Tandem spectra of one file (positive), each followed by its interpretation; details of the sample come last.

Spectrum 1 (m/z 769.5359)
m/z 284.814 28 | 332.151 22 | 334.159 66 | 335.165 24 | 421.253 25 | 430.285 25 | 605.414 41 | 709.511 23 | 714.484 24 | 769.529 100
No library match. No formula scored well. Losses from the precursor: C2H4O2 to 709.511. Retention 619 s.

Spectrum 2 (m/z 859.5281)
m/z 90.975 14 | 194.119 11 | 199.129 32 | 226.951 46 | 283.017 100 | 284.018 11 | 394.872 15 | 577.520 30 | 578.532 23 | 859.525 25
Tentative composition C43H81NaO13P+. Confidence 0.65. Retention 793 s.
Assigned peaks: 859.525 C43H81NaO13P+ (precursor); 199.129 C9H20NaO3+

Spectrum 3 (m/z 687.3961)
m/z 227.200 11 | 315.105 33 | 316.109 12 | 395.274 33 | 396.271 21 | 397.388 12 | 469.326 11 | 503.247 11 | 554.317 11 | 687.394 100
Tentative composition C33H60NaO13+. A better scan would help confirm this. Retention 434 s.

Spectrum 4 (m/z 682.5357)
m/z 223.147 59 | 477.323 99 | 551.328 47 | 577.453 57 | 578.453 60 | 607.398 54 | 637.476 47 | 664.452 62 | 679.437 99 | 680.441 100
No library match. No formula scored well. Losses from the precursor: C2H7N to 637.476. Retention 602 s.

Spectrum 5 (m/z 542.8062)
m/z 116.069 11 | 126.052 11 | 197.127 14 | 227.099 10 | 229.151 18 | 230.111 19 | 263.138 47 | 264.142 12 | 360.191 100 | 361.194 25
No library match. No formula scored well. By mass alone: 116.069 C5H10NO2+. Retention 251 s.

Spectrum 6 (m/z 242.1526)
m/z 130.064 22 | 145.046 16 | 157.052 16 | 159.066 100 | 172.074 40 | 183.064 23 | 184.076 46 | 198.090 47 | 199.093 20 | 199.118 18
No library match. Candidate ion formulas, none certain: C16H20NO+, score 0.73. If right, neutral C16H19NO, [M+H]+. If C16H20NO+: peaks explained: 198.090 C13H12NO+, 184.076 C12H10NO+, 172.074 C11H10NO+, 130.064 C9H8N+. Retention 321 s.

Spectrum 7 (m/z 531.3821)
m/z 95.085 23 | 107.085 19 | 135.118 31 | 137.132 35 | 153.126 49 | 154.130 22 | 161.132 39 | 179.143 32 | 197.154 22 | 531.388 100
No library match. No formula scored well. By mass alone: 161.132 C12H17+, 137.132 C10H17+, 135.118 C10H15+, 95.085 C7H11+. Retention 473 s.

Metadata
Organism or sample type: Pseudomonas aeruginosa
Acquired on: maXis
Preparation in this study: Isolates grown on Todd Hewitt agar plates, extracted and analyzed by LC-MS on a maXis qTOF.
Medium: Todd Hewitt agar
Material: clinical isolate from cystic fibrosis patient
Data set: CF Strains Todd Hewitt Agar
Repository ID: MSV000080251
